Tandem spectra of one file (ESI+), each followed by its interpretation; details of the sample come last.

{"title": "S1", "precursor": 214.1091, "charge_state": "1+", "mz": [81.045, 95.061, 97.076, 99.081, 107.062, 116.144, 122.072, 128.143, 132.056, 133.065, 134.071, 146.071, 147.068, 148.089, 161.084, 173.082, 174.079, 174.092, 175.100, 187.098, 188.095, 214.109], "RelativeIntensity": [107, 107, 97, 317, 112, 331, 162, 117, 332, 193, 314, 177, 162, 124, 109, 999, 255, 594, 313, 191, 163, 502], "ann": ["C4H5N2+", "C5H7N2+", "C5H9N2+", "", "C6H7N2+", "", "C6H8N3+ loss of C5H4N2", "", "C7H6N3+ loss of C4H6N2", "", "C7H8N3+ loss of C4H4N2", "C8H8N3+ loss of C3H4N2", "C7H7N4+ loss of C4H5N", "C8H10N3+ loss of C3H2N2", "C8H9N4+ loss of C3H3N", "C9H9N4+ loss of C2H3N", "C8H8N5+ loss of C3H4", "", "C9H11N4+ loss of C2HN", "C10H11N4+ loss of HCN", "C9H10N5+ loss of C2H2", "C11H12N5+ precursor"]}
Call: The ion is C11H12N5+. This scan alone may not settle the call. Confidence 0.94. Eluted at 604 s.

{"title": "S2", "precursor": 179.1284, "charge_state": "1+", "mz": [95.061, 96.056, 97.076, 109.076, 110.072, 111.092, 112.087, 116.972, 120.056, 121.076, 122.071, 123.092, 136.087, 137.082, 137.106, 138.086, 138.102, 139.098, 161.082, 162.102, 163.097, 179.129], "RelativeIntensity": [314, 96, 217, 91, 227, 134, 203, 79, 90, 87, 152, 83, 293, 999, 116, 83, 345, 165, 78, 122, 104, 403], "ann": ["C5H7N2+ loss of C4H8N2", "C4H6N3+ loss of C5H9N", "C5H9N2+ loss of C4H6N2", "C6H9N2+ loss of C3H6N2", "C5H8N3+ loss of C4H7N", "C6H11N2+ loss of C3H4N2", "C5H10N3+ loss of C4H5N", "", "C6H6N3+ loss of C3H9N", "C7H9N2+ loss of C2H6N2", "C6H8N3+ loss of C3H7N", "C7H11N2+ loss of C2H4N2", "C7H10N3+ loss of C2H5N", "C6H9N4+ loss of C3H6", "C8H13N2+ loss of CH2N2", "", "C7H12N3+ loss of C2H3N", "C6H11N4+ loss of C3H4", "", "C9H12N3+ loss of NH3", "C8H11N4+ loss of CH4", "C9H15N4+ precursor"]}
Call: The ion is C9H15N4+. This scan alone may not settle the call. Confidence 0.96. Eluted at 605 s.

{"title": "S3", "precursor": 284.3306, "charge_state": "1+", "mz": [85.102, 95.062, 99.081, 102.128, 110.073, 116.974, 135.068, 136.088, 148.088, 149.084, 161.083, 163.099, 172.206, 186.221, 187.225, 198.224, 202.111, 233.900, 238.882, 243.140, 261.894, 284.330], "RelativeIntensity": [11, 5, 46, 21, 11, 12, 5, 14, 9, 10, 8, 5, 22, 246, 33, 15, 13, 34, 14, 14, 29, 999], "ann": ["C6H13+", "", "", "C6H16N+", "", "", "", "", "", "", "", "", "C11H26N+", "C12H28N+ loss of C7H14", "", "C13H28N+ loss of C6H14", "", "", "", "", "", "C19H42N+ precursor"]}
Call: Ion formula probably C19H42N+. This scan alone may not settle the call. Confidence 0.81. Eluted at 605 s.

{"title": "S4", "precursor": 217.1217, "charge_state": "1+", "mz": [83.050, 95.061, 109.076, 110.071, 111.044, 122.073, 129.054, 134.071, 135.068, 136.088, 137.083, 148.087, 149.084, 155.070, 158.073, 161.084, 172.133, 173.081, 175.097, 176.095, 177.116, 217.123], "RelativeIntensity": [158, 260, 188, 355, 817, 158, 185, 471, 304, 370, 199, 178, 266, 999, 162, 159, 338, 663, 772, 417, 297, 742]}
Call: No confident formula. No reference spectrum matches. Eluted at 606 s.

{"title": "S5", "precursor": 438.3419, "charge_state": "1+", "mz": [85.097, 85.102, 89.060, 110.074, 111.093, 133.088, 164.094, 190.787, 200.240, 239.153, 355.813, 393.327, 394.329, 428.165], "RelativeIntensity": [52, 227, 999, 58, 68, 473, 65, 54, 329, 266, 66, 250, 81, 79], "ann": ["", "C6H13+", "C4H9O2+", "", "", "C6H13O3+", "C6H14NO4+", "", "C13H30N+", "", "", "", "", ""]}
Call: Ion formula probably C22H48NO7+. This spectrum alone may not be enough to confirm it. Confidence 0.60. Eluted at 607 s.

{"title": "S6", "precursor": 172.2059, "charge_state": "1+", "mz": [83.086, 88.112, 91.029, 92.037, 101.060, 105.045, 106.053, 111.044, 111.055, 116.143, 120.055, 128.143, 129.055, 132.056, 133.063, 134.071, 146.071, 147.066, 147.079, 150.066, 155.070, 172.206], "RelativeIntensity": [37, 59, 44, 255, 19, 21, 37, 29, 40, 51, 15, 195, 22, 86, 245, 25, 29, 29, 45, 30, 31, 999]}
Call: Ion formula probably C11H26N+. This spectrum alone may not be enough to confirm it. Eluted at 612 s.

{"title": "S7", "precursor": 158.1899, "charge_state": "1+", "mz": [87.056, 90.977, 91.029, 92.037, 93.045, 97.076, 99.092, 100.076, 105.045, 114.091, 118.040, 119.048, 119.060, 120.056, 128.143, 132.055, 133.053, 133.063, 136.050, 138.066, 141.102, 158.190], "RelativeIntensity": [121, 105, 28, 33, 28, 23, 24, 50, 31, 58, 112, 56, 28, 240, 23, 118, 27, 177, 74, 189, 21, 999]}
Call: Low-mass fragments fit 128.143 C8H18N+. No confident formula. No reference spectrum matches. Eluted at 614 s.

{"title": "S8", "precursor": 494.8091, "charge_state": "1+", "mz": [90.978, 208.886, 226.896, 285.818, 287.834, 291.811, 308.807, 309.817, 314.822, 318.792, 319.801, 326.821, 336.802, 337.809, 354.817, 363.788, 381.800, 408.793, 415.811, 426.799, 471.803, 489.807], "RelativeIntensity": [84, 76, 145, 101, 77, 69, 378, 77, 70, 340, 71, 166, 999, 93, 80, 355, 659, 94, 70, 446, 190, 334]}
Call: Likely inorganic or metal-containing ion. Confidence 0.80. Eluted at 619 s.

{"title": "S9", "precursor": 193.1441, "charge_state": "1+", "mz": [83.061, 85.077, 95.061, 97.076, 98.072, 109.076, 110.072, 111.081, 111.092, 112.087, 122.071, 124.087, 134.071, 136.087, 149.084, 150.104, 151.100, 152.120, 153.113, 176.121, 177.113, 193.147], "RelativeIntensity": [354, 217, 311, 364, 237, 535, 785, 248, 650, 711, 266, 370, 227, 999, 446, 453, 685, 326, 440, 217, 602, 448], "ann": ["C4H7N2+", "C4H9N2+", "C5H7N2+ loss of C5H10N2", "C5H9N2+ loss of C5H8N2", "C4H8N3+ loss of C6H9N", "C6H9N2+ loss of C4H8N2", "C5H8N3+ loss of C5H9N", "", "C6H11N2+ loss of C4H6N2", "C5H10N3+ loss of C5H7N", "C6H8N3+ loss of C4H9N", "C6H10N3+ loss of C4H7N", "C7H8N3+ loss of C3H9N", "C7H10N3+ loss of C3H7N", "C7H9N4+ loss of C3H8", "C8H12N3+ loss of C2H5N", "C7H11N4+ loss of C3H6", "C8H14N3+ loss of C2H3N", "C7H13N4+ loss of C3H4", "C10H14N3+ loss of NH3", "", "C10H17N4+ precursor"]}
Call: Ion formula probably C10H17N4+. Confidence 0.81. Eluted at 622 s.

{"title": "S10", "precursor": 231.1367, "charge_state": "1+", "mz": [95.062, 97.078, 98.072, 109.076, 110.072, 112.087, 122.072, 124.087, 136.087, 137.082, 148.089, 149.084, 150.105, 151.098, 163.100, 173.082, 175.098, 189.116, 190.111, 191.116, 214.109, 231.139], "RelativeIntensity": [306, 264, 246, 323, 448, 384, 518, 272, 370, 257, 472, 573, 315, 525, 424, 248, 312, 467, 612, 266, 249, 999], "ann": ["C5H7N2+", "C5H9N2+", "C4H8N3+", "C6H9N2+", "C5H8N3+", "C5H10N3+", "C6H8N3+", "C6H10N3+", "C7H10N3+ loss of C4H5N3", "C6H9N4+ loss of C5H6N2", "C8H10N3+ loss of C3H5N3", "C7H9N4+ loss of C4H6N2", "C8H12N3+ loss of C3H3N3", "C7H11N4+ loss of C4H4N2", "C8H11N4+ loss of C3H4N2", "C9H9N4+ loss of C2H6N2", "C9H11N4+ loss of C2H4N2", "C10H13N4+ loss of CH2N2", "", "", "C11H12N5+ loss of NH3", "C11H15N6+ precursor"]}
Call: Ion formula probably C11H15N6+. This ion alone may not settle the call. Confidence 0.88. Eluted at 622 s.

{"title": "S11", "precursor": 218.1381, "charge_state": "1+", "mz": [95.061, 109.076, 110.071, 111.044, 112.087, 134.071, 135.068, 136.087, 137.082, 149.084, 151.098, 155.070, 161.082, 172.133, 173.083, 175.098, 176.096, 177.113, 178.108, 179.093, 202.109, 218.140], "RelativeIntensity": [210, 244, 456, 330, 226, 280, 196, 491, 421, 245, 238, 264, 300, 436, 255, 355, 298, 493, 384, 185, 211, 999], "ann": ["", "", "", "C6H7O2+", "", "", "", "", "C5H13O4+ loss of C5H7N", "", "C6H15O4+ loss of C4H5N", "C8H11O3+ loss of C2H9NO", "C7H13O4+ loss of C3H7N", "C9H18NO2+ loss of CH2O2", "", "C8H15O4+ loss of C2H5N", "", "C8H17O4+ loss of C2H3N", "C7H16NO4+ loss of C3H4", "", "C9H16NO4+ loss of CH4", "C10H20NO4+ precursor"]}
Call: Ion formula probably C10H20NO4+. Confidence 0.85. Eluted at 626 s.

{"title": "S12", "precursor": 646.5767, "charge_state": "1+", "mz": [147.117, 189.166, 200.237, 201.243, 235.056, 270.319, 291.114, 347.182, 441.299, 442.302, 591.403, 601.527], "RelativeIntensity": [199, 24, 999, 129, 130, 38, 190, 126, 104, 33, 61, 34], "ann": ["C11H15+", "", "C13H30N+", "", "", "", "", "", "", "", "", ""]}
Call: Ion formula probably C41H76NO4+. This scan alone may not settle the call. Confidence 0.70. Eluted at 626 s.

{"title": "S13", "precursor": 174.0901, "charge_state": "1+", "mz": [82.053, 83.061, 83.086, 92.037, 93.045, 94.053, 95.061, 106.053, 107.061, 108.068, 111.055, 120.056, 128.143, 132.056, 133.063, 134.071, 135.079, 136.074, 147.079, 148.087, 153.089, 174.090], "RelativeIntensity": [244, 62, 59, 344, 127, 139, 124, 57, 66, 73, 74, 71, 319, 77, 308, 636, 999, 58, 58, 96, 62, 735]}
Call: Low-mass fragments fit 83.086 C6H11+. No confident formula. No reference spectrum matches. Eluted at 632 s.

{"title": "S14", "precursor": 233.1502, "charge_state": "1+", "mz": [97.076, 109.076, 110.073, 111.044, 111.092, 112.087, 122.071, 124.089, 136.089, 148.087, 149.084, 150.104, 151.100, 155.070, 173.081, 175.098, 177.116, 188.095, 191.129, 192.124, 216.128, 233.152], "RelativeIntensity": [208, 253, 429, 173, 196, 267, 231, 282, 236, 154, 191, 242, 331, 173, 171, 337, 151, 999, 182, 211, 152, 459], "ann": ["C5H9N2+", "C6H9N2+", "C5H8N3+", "", "C6H11N2+", "C5H10N3+", "C6H8N3+", "C6H10N3+", "C7H10N3+ loss of C4H7N3", "C8H10N3+ loss of C3H7N3", "C7H9N4+ loss of C4H8N2", "C8H12N3+ loss of C3H5N3", "C7H11N4+ loss of C4H6N2", "", "C9H9N4+ loss of C2H8N2", "C9H11N4+ loss of C2H6N2", "C9H13N4+ loss of C2H4N2", "C9H10N5+ loss of C2H7N", "C10H15N4+ loss of CH2N2", "C9H14N5+ loss of C2H3N", "", "C11H17N6+ precursor"]}
Call: Ion formula probably C11H17N6+. This ion alone may not settle the call. Confidence 0.78. Eluted at 634 s.

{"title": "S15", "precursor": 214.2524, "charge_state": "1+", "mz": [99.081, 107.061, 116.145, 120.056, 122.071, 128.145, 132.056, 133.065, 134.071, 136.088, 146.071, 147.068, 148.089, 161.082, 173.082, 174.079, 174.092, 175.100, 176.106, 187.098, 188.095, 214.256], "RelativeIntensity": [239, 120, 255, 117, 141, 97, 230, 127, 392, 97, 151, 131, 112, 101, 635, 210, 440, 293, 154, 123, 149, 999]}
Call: Ion formula probably C14H32N+. Much of the strong signal is not assigned to this ion. Eluted at 635 s.

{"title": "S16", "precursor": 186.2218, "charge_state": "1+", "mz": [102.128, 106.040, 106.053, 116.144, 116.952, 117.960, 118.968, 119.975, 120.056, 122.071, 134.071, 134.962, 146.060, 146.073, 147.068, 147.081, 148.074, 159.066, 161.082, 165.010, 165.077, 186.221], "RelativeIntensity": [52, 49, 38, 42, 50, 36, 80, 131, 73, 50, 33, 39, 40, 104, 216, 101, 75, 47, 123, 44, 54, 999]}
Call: Ion formula probably C12H28N+. Possibly formed in the source. Eluted at 637 s.

{"title": "S17", "precursor": 216.1235, "charge_state": "1+", "mz": [81.045, 95.061, 97.077, 107.061, 110.072, 111.044, 129.055, 133.077, 134.071, 135.068, 136.088, 148.089, 149.084, 155.070, 158.071, 172.133, 173.081, 175.097, 176.095, 176.107, 177.103, 216.125], "RelativeIntensity": [177, 169, 162, 195, 276, 768, 172, 164, 656, 270, 212, 181, 295, 966, 237, 211, 753, 999, 392, 256, 190, 603], "ann": ["C4H5N2+", "C5H7N2+", "C5H9N2+", "C6H7N2+", "C5H8N3+", "", "", "C8H9N2+ loss of CH6N3Na", "C7H8N3+ loss of C2H7N2Na", "C6H7N4+ loss of C3H8NNa", "C7H10N3+ loss of C2H5N2Na", "C8H10N3+ loss of CH5N2Na", "C7H9N4+ loss of C2H6NNa", "", "C7H9N3Na+ loss of C2H6N2", "", "C7H10N4Na+ loss of C2H5N", "", "", "", "", "C9H15N5Na+ precursor"]}
Call: Ion formula probably C9H15N5Na+. This ion alone may not settle the call. Confidence 0.87. Eluted at 637 s.

{"title": "S18", "precursor": 220.1554, "charge_state": "1+", "mz": [95.061, 97.076, 109.076, 110.072, 111.093, 112.087, 122.072, 124.088, 136.087, 137.084, 138.104, 151.098, 161.084, 162.102, 163.100, 177.113, 178.111, 179.093, 179.131, 203.129, 204.128, 220.156], "RelativeIntensity": [235, 334, 363, 519, 410, 999, 265, 258, 490, 606, 557, 288, 287, 298, 316, 297, 383, 506, 265, 225, 246, 536], "ann": ["C5H7N2+", "C5H9N2+", "C6H9N2+", "C5H8N3+", "C6H11N2+", "C5H10N3+", "C6H8N3+ loss of C5H10N2", "C6H10N3+ loss of C5H8N2", "C7H10N3+ loss of C4H8N2", "C6H9N4+ loss of C5H9N", "C7H12N3+ loss of C4H6N2", "C7H11N4+ loss of C4H7N", "C8H9N4+ loss of C3H9N", "C9H12N3+ loss of C2H6N2", "C8H11N4+ loss of C3H7N", "", "C8H12N5+ loss of C3H6", "", "C9H15N4+ loss of C2H3N", "C11H15N4+ loss of NH3", "", "C11H18N5+ precursor"]}
Call: Ion formula probably C11H18N5+. Confidence 0.52. Eluted at 638 s.

{"title": "S19", "precursor": 214.1087, "charge_state": "1+", "mz": [95.061, 97.077, 99.081, 116.144, 120.056, 122.072, 132.056, 133.065, 134.071, 146.071, 147.066, 148.089, 149.082, 161.082, 173.082, 174.079, 174.092, 175.100, 176.105, 187.098, 188.095, 214.109], "RelativeIntensity": [115, 113, 345, 381, 143, 175, 338, 165, 321, 228, 234, 128, 119, 129, 999, 316, 651, 331, 129, 205, 233, 602], "ann": ["C5H7N2+", "C5H9N2+", "", "", "C6H6N3+ loss of C5H6N2", "C6H8N3+ loss of C5H4N2", "C7H6N3+ loss of C4H6N2", "", "C7H8N3+ loss of C4H4N2", "C8H8N3+ loss of C3H4N2", "C7H7N4+ loss of C4H5N", "C8H10N3+ loss of C3H2N2", "C7H9N4+ loss of C4H3N", "C8H9N4+ loss of C3H3N", "C9H9N4+ loss of C2H3N", "C8H8N5+ loss of C3H4", "", "C9H11N4+ loss of C2HN", "", "C10H11N4+ loss of HCN", "C9H10N5+ loss of C2H2", "C11H12N5+ precursor"]}
Call: The ion is C11H12N5+. This scan alone may not settle the call. Confidence 0.94. Eluted at 639 s.

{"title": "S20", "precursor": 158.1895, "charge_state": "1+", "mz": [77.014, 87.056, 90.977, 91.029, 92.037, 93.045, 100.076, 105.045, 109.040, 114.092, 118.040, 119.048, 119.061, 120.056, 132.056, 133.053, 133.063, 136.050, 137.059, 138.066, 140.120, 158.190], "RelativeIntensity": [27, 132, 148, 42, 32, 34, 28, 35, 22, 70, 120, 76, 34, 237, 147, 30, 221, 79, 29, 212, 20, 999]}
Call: No confident formula. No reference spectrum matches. Eluted at 640 s.

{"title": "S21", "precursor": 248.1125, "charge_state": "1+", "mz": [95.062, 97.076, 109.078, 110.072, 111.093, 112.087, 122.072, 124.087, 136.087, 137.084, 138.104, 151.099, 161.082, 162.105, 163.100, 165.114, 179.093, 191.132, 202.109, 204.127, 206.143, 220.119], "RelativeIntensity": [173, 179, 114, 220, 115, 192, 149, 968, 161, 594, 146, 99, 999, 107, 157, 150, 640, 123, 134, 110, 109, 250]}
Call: Neutral losses: CO to 220.119. Ranked ion formulas (unconfirmed): C10H18NO6+ (score 0.72, explains 70%); C11H14N5O2+ (score 0.21, explains 93%). If right, neutral C10H17NO6, [M+H]+. Under C10H18NO6+: fragment formulas: 220.119 C9H18NO5+, 202.109 C9H16NO4+, 179.093 C7H15O5+, 165.114 C7H17O4+, 161.082 C7H13O4+. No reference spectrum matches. Eluted at 640 s.

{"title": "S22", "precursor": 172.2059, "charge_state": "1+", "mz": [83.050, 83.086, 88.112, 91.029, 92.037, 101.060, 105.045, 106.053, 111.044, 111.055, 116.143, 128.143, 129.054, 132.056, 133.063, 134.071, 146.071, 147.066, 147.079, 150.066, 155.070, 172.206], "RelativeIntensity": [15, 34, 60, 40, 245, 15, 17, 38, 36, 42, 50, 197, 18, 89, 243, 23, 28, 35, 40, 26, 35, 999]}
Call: Ion formula probably C11H26N+. This scan alone may not settle the call. Eluted at 640 s.

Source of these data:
Organism or sample type: Homo sapiens
Mass spectrometer: Q Exactive
Preparation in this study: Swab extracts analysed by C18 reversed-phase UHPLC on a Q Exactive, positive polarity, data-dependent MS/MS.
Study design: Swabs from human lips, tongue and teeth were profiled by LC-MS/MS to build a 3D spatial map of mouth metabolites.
Material: mouth swab
Method: C18 RP-UHPLC, Q Exactive, positive mode
Dataset: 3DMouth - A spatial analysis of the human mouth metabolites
